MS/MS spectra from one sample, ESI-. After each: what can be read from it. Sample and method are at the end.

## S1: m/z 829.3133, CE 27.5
429.2122:4 161.0458:4 113.0246:4[C5H5O3-] 101.0244:10[C4H5O3-] 89.0243:4 73.0295:8[C3H5O2-] 71.0138:11[C3H3O2-] 59.0138:100[C2H3O2-]
Assignment: Tentative composition C38H53O20-. (p = 0.64).

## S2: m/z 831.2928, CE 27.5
831.2929:100[C37H51O21- precursor] 813.2867:6 267.0723:5[C9H15O9-] 249.0616:14[C9H13O8-] 201.0199:7 195.0664:10[C10H11O4-] 180.0428:4 179.1079:21[C11H15O2-] 166.0586:3 165.0557:52[C9H9O3-] 164.0478:4 162.0329:3 161.0973:16[C11H13O-] 159.0454:3 151.0367:3 150.0323:70[C8H6O3-•] 149.0241:10[C8H5O3-] 135.1181:6[C10H15-] 123.0451:4[C7H7O2-] 121.0294:4[C7H5O2-] 117.0193:3[C4H5O4-] 113.0245:24[C5H5O3-] 108.0216:2 101.0245:4[C4H5O3-] 99.0089:17[C4H3O3-] 95.0139:8[C5H3O2-] 89.0243:6[C3H5O3-] 87.0088:10[C3H3O3-] 85.0295:23[C4H5O2-] 83.0137:3[C4H3O2-] 75.0087:22[C2H3O3-] 73.0293:7[C3H5O2-] 72.9932:9[C2HO3-] 71.0138:32[C3H3O2-] 59.0138:24[C2H3O2-] 58.0059:5
Assignment: Tentative composition C37H51O21-. (p = 0.80).

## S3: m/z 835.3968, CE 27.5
835.3969:87[C39H63O19- precursor] 791.4135:5 625.2704:4[C27H45O16-] 227.1288:9[C12H19O4-] 221.0665:3 184.1421:6 183.1390:100[C11H19O2-] 165.1285:13[C11H17O-] 125.0244:3 113.0244:6[C5H5O3-] 101.0245:13[C4H5O3-] 89.0244:13[C3H5O3-] 87.0086:4 85.0296:5[C4H5O2-] 73.0292:4 71.0138:19[C3H3O2-] 61.9883:8 59.0138:26[C2H3O2-]
Assignment: Ion C39H63O19-, likely [M-H]- of C39H64O19; structure open. (p = 0.81).

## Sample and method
Source given for the study: Ficus carica
Acquired on: Q Exactive
Project: Reference metabolome of Ficus carica, several tissues, redundant spectra removed
